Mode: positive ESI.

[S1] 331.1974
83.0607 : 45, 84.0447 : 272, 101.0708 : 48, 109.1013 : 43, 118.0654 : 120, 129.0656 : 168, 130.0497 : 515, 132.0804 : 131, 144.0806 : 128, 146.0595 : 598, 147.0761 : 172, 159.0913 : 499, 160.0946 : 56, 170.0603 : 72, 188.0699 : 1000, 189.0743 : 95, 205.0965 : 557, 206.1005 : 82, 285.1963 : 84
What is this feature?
By mass alone: 144.0806 C10H10N+, 130.0497 C5H8NO3+, 118.0654 C8H8N+, 84.0447 C4H6NO+. Possible markers: 84.0447 (glutamate or glutamine fragment). RT = 9.6 min

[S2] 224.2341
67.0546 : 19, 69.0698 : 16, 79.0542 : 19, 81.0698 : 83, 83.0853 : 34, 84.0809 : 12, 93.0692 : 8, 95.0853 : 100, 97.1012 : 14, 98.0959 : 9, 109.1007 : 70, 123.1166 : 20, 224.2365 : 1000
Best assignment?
No confident match or formula. RT = 9.8 min

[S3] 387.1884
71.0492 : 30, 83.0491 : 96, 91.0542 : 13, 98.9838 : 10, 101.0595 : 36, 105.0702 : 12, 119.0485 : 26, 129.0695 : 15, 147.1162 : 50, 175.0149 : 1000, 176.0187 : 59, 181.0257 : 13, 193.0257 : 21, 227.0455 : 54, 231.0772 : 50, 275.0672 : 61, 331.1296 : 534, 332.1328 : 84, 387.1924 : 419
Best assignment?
Ion formula probably C21H27N2O5+. RT = 10.0 min.
Annotated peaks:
m/z 387.1924 precursor
m/z 331.1296 C17H19N2O5+
m/z 275.0672 C13H11N2O5+
m/z 231.0772 C12H11N2O3+
m/z 227.0455 C12H7N2O3+
m/z 147.1162 C11H15+
m/z 83.0491 C5H7O+

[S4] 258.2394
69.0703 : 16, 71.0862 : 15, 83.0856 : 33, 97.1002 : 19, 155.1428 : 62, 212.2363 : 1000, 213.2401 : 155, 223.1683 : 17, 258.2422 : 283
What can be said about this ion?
Ion formula probably C15H32NO2+. RT = 10.0 min.
Annotated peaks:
m/z 258.2422 precursor
m/z 212.2363 C14H30N+
m/z 155.1428 C10H19O+

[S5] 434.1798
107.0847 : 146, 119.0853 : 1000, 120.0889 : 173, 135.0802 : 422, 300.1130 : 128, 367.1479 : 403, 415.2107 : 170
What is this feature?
By mass alone: 119.0853 C9H11+. RT = 10.2 min

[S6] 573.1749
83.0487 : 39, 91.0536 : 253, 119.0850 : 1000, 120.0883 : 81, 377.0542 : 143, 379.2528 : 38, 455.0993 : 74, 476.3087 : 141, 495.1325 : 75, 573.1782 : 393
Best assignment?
Tentative formulas, best first: C20H33N2O17+ (84% of fragment height). RT = 10.2 min

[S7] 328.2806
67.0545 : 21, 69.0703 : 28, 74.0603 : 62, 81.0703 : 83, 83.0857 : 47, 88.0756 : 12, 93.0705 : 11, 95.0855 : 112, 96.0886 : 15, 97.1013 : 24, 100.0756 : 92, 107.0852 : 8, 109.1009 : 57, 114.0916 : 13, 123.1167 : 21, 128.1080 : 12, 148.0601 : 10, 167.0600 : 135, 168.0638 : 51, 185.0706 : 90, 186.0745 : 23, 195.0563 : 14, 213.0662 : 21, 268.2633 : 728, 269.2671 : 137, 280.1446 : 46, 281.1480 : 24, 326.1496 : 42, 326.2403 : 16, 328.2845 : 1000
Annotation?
Ion formula probably C19H38NO3+. RT = 10.3 min.
Annotated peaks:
m/z 328.2845 precursor
m/z 268.2633 C17H34NO+
m/z 109.1009 C8H13+
m/z 100.0756 C5H10NO+
m/z 95.0855 C7H11+
m/z 83.0857 C6H11+
m/z 81.0703 C6H9+
m/z 74.0603 C3H8NO+

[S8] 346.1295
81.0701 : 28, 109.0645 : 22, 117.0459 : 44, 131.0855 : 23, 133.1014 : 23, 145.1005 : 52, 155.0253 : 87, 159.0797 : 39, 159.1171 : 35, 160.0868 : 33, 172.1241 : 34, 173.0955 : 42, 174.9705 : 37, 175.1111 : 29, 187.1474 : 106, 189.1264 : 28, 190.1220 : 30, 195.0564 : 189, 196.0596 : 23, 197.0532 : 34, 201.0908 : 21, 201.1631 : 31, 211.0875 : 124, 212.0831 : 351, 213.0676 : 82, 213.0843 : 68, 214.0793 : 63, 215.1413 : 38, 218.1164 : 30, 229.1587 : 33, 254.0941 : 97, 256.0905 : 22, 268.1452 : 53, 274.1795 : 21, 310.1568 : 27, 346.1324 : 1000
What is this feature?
Reads as calcium adduct ion (CaC14H27N2O3Cl+). RT = 10.4 min

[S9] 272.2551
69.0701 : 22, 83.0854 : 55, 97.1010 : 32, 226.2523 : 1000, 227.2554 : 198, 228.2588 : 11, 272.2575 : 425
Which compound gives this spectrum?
Tentatively 2-aminohexadecanoic acid, CCCCCCCCCCCCCCC(N)C(=O)O or a related isomer (C16H33NO2, [M+H]+). Class: Carboxylic acids and derivatives. RT = 10.5 min.
Annotated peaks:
m/z 272.2575 precursor
m/z 226.2523 C15H32N+
m/z 83.0854 C6H11+
Possible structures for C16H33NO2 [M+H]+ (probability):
2-aminohexadecanoic acid, CCCCCCCCCCCCCCC(N)C(=O)O: 53%
other: 47%

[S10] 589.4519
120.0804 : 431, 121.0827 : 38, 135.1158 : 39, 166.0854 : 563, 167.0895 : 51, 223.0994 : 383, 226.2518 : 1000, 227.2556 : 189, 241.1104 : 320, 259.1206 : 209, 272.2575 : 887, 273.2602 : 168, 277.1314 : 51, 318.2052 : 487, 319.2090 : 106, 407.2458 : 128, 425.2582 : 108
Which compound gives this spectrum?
C35H61N2O5+; most likely C35H60N2O5 as [M+H]+. No structure assigned. RT = 10.6 min.
Annotated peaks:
m/z 318.2052 C19H28NO3+
m/z 277.1314 C18H17N2O+
m/z 272.2575 C16H34NO2+
m/z 226.2518 C15H32N+
m/z 166.0854 C9H12NO2+
m/z 120.0804 C8H10N+

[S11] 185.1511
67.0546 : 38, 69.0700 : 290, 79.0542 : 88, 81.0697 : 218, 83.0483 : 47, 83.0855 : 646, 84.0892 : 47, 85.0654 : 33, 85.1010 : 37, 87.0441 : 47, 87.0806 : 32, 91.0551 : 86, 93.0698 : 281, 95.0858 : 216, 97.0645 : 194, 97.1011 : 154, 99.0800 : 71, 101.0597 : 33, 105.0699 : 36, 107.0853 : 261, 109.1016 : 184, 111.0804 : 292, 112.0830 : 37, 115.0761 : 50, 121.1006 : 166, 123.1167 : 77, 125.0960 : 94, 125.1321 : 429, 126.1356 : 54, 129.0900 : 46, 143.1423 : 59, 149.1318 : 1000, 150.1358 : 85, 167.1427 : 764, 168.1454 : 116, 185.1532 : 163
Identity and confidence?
C11H21O2+; most likely C11H20O2 as [M+H]+. No structure assigned. RT = 10.6 min.
Annotated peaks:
m/z 185.1532 precursor
m/z 167.1427 C11H19O+
m/z 149.1318 C11H17+
m/z 143.1423 C9H19O+
m/z 129.0900 C7H13O2+
m/z 125.1321 C9H17+
m/z 125.0960 C8H13O+
m/z 123.1167 C9H15+
m/z 121.1006 C9H13+
m/z 115.0761 C6H11O2+
m/z 111.0804 C7H11O+
m/z 109.1016 C8H13+
m/z 107.0853 C8H11+
m/z 99.0800 C6H11O+
m/z 97.1011 C7H13+
m/z 97.0645 C6H9O+
m/z 95.0858 C7H11+
m/z 93.0698 C7H9+
m/z 91.0551 C7H7+
m/z 87.0441 C4H7O2+
m/z 83.0855 C6H11+
m/z 83.0483 C5H7O+
m/z 81.0697 C6H9+
m/z 79.0542 C6H7+
m/z 69.0700 C5H9+

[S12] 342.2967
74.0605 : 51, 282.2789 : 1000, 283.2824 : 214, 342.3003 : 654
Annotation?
Composition C20H40NO3+; not identified further. A better scan would help confirm this. RT = 10.9 min.
Annotated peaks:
m/z 342.3003 precursor
m/z 282.2789 C18H36NO+
m/z 74.0605 C3H8NO+
Possible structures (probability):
CCCCCCCCCCCCCCCC(=O)C(CO)NC(C)=O as [M+H]+ (in silico): 13%
[(2S,3S,4R)-2-amino-3,4-dihydroxyoctadecyl] acetate, CCCCCCCCCCCCCCC(O)C(O)C(N)COC(C)=O as [M+H-H2O]+: 3%
other: 84%

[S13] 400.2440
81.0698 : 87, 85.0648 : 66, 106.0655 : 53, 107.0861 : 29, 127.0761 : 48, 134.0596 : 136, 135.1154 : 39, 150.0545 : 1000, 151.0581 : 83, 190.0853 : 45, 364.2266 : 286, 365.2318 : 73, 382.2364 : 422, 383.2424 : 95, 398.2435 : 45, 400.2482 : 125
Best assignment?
C24H34NO4+; most likely C24H33NO4 as [M+H]+. No structure assigned. RT = 11.0 min.
Annotated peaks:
m/z 382.2364 C24H32NO3+
m/z 364.2266 C24H30NO2+
m/z 190.0853 C11H12NO2+
m/z 150.0545 C8H8NO2+
m/z 134.0596 C8H8NO+
m/z 127.0761 C7H11O2+
m/z 106.0655 C7H8N+
m/z 85.0648 C5H9O+
m/z 81.0698 C6H9+
Possible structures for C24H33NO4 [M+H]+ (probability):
CC(=CCCC(C)=CCc1cc(C(=O)O)ccc1N)CCC=C(C)CCC(=O)O (in silico): 17%
other: 83%

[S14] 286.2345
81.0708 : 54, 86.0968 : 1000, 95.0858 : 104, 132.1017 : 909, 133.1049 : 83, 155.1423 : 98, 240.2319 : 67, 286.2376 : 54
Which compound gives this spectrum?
Tentatively 2-(decanoylamino)hexanoic acid, CCCCCCCCCC(=O)NC(CCCC)C(=O)O or a related isomer (C16H31NO3, [M+H]+). RT = 11.1 min.
Annotated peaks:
m/z 286.2376 precursor
m/z 240.2319 C15H30NO+
m/z 155.1423 C10H19O+
m/z 132.1017 C6H14NO2+
m/z 95.0858 C7H11+
m/z 86.0968 C5H12N+
m/z 81.0708 C6H9+
Possible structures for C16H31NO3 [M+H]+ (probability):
Leu-C10:0, CCCCCCCCCC(=O)NC(CC(C)C)C(=O)O: 30%
2-(decanoylamino)hexanoic acid, CCCCCCCCCC(=O)NC(CCCC)C(=O)O: 4%
2-(decanoylamino)-3-methylpentanoic acid, CCCCCCCCCC(=O)NC(C(=O)O)C(C)CC (in silico): 3%
other: 63%

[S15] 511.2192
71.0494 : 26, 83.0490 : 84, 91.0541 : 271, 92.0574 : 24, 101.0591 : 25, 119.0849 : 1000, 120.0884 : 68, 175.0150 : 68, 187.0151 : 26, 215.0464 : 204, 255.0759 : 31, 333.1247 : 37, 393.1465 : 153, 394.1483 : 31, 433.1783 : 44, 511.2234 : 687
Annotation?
Ion formula probably C29H36O6P+. RT = 11.6 min.
Annotated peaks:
m/z 511.2234 precursor
m/z 433.1783 C23H30O6P+
m/z 215.0464 C9H12O4P+
m/z 175.0150 C6H8O4P+
m/z 119.0849 C9H11+
m/z 91.0541 C7H7+
m/z 83.0490 C5H7O+
Possible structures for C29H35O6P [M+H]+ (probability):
CC(C)(c1ccccc1)c1ccc(OP2(=O)OCC(CO)(CO)CO2)c(C(C)(C)c2ccccc2)c1 (in silico): 10%
other: 90%

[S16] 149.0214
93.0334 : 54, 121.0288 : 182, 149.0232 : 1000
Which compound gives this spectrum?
Ion formula probably C8H5O3+. RT = 12.5 min.
Annotated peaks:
m/z 149.0232 precursor
m/z 121.0288 C7H5O2+
m/z 93.0334 C6H5O+

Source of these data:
Organism: Burkholderia
Instrument: impact
Preparation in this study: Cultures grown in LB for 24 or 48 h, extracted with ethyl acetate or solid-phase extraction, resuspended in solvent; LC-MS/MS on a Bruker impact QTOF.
Extract: ethyl acetate
Time: 48 h
Medium: LB
Study: Burkholderia trimethoprim LB
Repository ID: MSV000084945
